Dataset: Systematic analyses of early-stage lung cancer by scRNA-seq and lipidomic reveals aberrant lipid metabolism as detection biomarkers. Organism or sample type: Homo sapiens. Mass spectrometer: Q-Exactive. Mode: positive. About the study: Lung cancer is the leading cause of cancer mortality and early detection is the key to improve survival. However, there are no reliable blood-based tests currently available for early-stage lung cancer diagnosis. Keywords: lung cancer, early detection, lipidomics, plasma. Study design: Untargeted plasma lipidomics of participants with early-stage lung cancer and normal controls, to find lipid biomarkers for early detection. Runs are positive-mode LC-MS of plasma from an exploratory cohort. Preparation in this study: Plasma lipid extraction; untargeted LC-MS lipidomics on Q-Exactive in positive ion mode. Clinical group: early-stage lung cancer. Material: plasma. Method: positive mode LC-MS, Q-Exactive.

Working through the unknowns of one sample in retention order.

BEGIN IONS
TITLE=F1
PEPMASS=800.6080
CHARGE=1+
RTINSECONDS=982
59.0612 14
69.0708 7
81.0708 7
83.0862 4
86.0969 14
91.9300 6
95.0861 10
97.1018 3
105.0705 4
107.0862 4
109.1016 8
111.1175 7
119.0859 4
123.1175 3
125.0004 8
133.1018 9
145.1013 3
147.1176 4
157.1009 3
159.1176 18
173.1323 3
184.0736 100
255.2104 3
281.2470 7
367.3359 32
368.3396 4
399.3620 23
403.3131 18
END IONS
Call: Low-mass fragments fit 159.1176 C12H15+, 133.1018 C10H13+, 111.1175 C8H15+, 109.1016 C8H13+, 95.0861 C7H11+, 86.0969 C5H12N+, 81.0708 C6H9+, 69.0708 C5H9+, 59.0612 C2H7N2+.

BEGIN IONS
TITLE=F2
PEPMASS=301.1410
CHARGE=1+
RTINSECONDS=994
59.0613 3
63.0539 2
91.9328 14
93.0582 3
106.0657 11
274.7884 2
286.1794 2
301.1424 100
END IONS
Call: Low-mass fragments fit 106.0657 C7H8N+, 59.0613 C2H7N2+.

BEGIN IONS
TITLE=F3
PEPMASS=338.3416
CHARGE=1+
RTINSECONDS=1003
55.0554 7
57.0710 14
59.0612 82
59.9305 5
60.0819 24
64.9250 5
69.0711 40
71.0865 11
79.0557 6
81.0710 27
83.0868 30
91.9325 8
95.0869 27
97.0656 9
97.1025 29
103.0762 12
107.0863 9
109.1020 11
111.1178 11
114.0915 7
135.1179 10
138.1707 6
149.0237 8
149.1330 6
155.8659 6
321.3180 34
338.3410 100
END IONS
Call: C22H44NO+; most likely C22H43NO as [M+H]+. No structure assigned. (p = 0.80).
Peak assignments: 55.0554 C4H7+ | 57.0710 C4H9+ | 60.0819 C3H10N+ | 69.0711 C5H9+ | 71.0865 C5H11+ | 79.0557 C6H7+ | 81.0710 C6H9+ | 83.0868 C6H11+ | 95.0869 C7H11+ | 97.0656 C6H9O+ | 97.1025 C7H13+ | 107.0863 C8H11+ | 109.1020 C8H13+ | 111.1178 C8H15+ | 114.0915 C6H12NO+ | 135.1179 C10H15+ | 149.1330 C11H17+ | 321.3180 C22H41O+ loss of NH3 | 338.3410 precursor

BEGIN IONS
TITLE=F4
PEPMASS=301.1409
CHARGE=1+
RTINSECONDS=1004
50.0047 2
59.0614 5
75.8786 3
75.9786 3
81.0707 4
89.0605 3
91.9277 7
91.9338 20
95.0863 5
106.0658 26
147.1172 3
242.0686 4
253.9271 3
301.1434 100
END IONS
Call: Tentative composition C16H22NaO4+. A better scan would help confirm this.

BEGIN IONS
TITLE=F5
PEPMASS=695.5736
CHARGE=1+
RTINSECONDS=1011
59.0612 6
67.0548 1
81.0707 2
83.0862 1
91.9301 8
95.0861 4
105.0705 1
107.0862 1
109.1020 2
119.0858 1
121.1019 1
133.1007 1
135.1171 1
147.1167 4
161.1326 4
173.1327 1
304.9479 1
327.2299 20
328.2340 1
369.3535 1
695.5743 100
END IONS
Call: A weak lead: CE 20:4, C47H76O2, [M+Na]+. (p = 0.63).
Peak assignments: 67.0548 C5H7+ | 81.0707 C6H9+ | 83.0862 C6H11+ | 95.0861 C7H11+ | 105.0705 C8H9+ | 107.0862 C8H11+ | 109.1020 C8H13+ | 119.0858 C9H11+ | 121.1019 C9H13+ | 135.1171 C10H15+ | 147.1167 C11H15+ | 161.1326 C12H17+ | 173.1327 C13H17+ | 327.2299 C20H32NaO2+ | 695.5743 precursor

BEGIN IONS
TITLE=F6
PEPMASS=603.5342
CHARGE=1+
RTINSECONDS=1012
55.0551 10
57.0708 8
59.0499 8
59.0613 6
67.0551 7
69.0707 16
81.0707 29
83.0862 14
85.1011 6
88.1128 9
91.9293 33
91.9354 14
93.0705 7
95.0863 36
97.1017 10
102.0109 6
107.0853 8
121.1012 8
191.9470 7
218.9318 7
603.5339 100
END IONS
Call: Tentative composition C39H71O4+.
Peak assignments: 55.0551 C4H7+ | 57.0708 C4H9+ | 59.0499 C3H7O+ | 67.0551 C5H7+ | 69.0707 C5H9+ | 81.0707 C6H9+ | 83.0862 C6H11+ | 85.1011 C6H13+ | 93.0705 C7H9+ | 95.0863 C7H11+ | 97.1017 C7H13+ | 107.0853 C8H11+ | 121.1012 C9H13+ | 603.5339 precursor

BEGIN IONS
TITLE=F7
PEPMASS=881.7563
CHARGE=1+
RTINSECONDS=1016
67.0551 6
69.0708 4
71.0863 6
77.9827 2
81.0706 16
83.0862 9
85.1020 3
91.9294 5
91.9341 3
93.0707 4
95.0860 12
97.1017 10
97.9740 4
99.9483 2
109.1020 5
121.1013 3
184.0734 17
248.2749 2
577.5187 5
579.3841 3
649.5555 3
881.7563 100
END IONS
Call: Low-mass fragments fit 121.1013 C9H13+, 109.1020 C8H13+, 97.1017 C7H13+, 95.0860 C7H11+, 93.0707 C7H9+, 85.1020 C6H13+, 83.0862 C6H11+, 81.0706 C6H9+, 71.0863 C5H11+, 69.0708 C5H9+, 67.0551 C5H7+.

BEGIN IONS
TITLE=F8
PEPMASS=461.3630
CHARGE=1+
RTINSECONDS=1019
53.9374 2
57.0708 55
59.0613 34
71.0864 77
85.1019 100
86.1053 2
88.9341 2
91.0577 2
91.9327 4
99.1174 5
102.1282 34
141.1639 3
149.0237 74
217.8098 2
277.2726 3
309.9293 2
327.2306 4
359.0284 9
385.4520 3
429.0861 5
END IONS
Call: [M+H]+ of C29H48O4; a weak lead is CC(C)CCCCCCCCOC(=O)c1ccccc1C(=O)OCCCCCCCC(C)C or something close to it. (p = 0.51).
Peak assignments: 57.0708 C4H9+ | 71.0864 C5H11+ | 85.1019 C6H13+ | 99.1174 C7H15+ | 149.0237 C8H5O3+
Ranked candidates for C29H48O4 [M+H]+: CC(C)CCCCCCCCOC(=O)c1ccccc1C(=O)OCCCCCCCC(C)C 0.08 | 1-O-decyl 2-O-undecyl benzene-1,2-dicarboxylate, CCCCCCCCCCCOC(=O)c1ccccc1C(=O)OCCCCCCCCCC 0.08 | CC(C)CCCCCCCCCCOC(=O)c1ccccc1C(=O)OCCCCCC(C)C 0.05 | 1-O-decyl 2-O-(9-methyldecyl) benzene-1,2-dicarboxylate, CCCCCCCCCCOC(=O)c1ccccc1C(=O)OCCCCCCCCC(C)C 0.04 | 2-O-(8-methylnonyl) 1-O-undecyl benzene-1,2-dicarboxylate, CCCCCCCCCCCOC(=O)c1ccccc1C(=O)OCCCCCCCC(C)C 0.03 | something else 0.72
